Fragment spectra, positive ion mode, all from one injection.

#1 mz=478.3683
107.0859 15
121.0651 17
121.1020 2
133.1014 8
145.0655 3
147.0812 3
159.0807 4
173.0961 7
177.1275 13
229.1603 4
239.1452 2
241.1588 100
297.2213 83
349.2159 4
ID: Likely formula C32H44O2 ([M+NH4]+, ion C32H48NO2+). Retention time: 0.0 min.
Candidates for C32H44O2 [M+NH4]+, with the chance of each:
Cc1cc(C(C)(C)C)c(O)c(C2(c3cc(C)cc(C(C)(C)C)c3O)CCC3C4CCC(C4)C32)c1, p=0.07
Cc1cc(C2CC3CC2C2C(c4cc(C)cc(C(C)(C)C)c4O)CCC32)c(O)c(C(C)(C)C)c1, p=0.06
something else, p=0.87
Peak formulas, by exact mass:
107.0859 C8H11+
121.0651 C8H9O+
133.1014 C10H13+
159.0807 C11H11O+
173.0961 C12H13O+
177.1275 C12H17O+
241.1588 C17H21O+
297.2213 C21H29O+
349.2159 C24H29O2+

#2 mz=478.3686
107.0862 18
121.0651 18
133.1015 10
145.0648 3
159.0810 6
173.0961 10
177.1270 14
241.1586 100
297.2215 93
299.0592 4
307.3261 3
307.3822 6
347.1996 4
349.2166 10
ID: Likely formula C32H44O2 ([M+NH4]+, ion C32H48NO2+). Retention time: 0.9 min.
Candidates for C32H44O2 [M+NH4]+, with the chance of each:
Cc1cc(C(C)(C)C)c(O)c(C2(c3cc(C)cc(C(C)(C)C)c3O)CCC3C4CCC(C4)C32)c1, p=0.07
Cc1cc(C2CC3CC2C2C(c4cc(C)cc(C(C)(C)C)c4O)CCC32)c(O)c(C(C)(C)C)c1, p=0.06
something else, p=0.87
Peak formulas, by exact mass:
107.0862 C8H11+
121.0651 C8H9O+
133.1015 C10H13+
159.0810 C11H11O+
173.0961 C12H13O+
241.1586 C17H21O+
297.2215 C21H29O+
349.2166 C24H29O2+

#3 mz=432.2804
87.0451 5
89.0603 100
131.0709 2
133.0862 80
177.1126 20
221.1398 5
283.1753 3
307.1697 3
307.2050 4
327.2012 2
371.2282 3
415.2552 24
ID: Likely Nonaethylene glycol, OCCOCCOCCOCCOCCOCCOCCOCCOCCO (C18H38O10, [M+NH4]+). Class: Organooxygen compounds. Retention time: 4.8 min.
Candidates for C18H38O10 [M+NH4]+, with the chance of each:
Nonaethylene glycol, OCCOCCOCCOCCOCCOCCOCCOCCOCCO, p=0.70
something else, p=0.30
Peak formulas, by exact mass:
87.0451 C4H7O2+
89.0603 C4H9O2+ (*CCOCCO)
133.0862 C6H13O3+ (*CCOCCOCCO)
177.1126 C8H17O4+ (*CCOCCOCCOCCO)
221.1398 C10H21O5+ (*CCOCCOCCOCCOCCO)
415.2552 C18H39O10+ (loss of NH3)

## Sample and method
Instrument: Q Exactive
Study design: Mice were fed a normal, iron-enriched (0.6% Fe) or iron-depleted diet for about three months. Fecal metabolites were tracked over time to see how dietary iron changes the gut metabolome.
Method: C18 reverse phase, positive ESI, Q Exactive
Run type: blank
Title: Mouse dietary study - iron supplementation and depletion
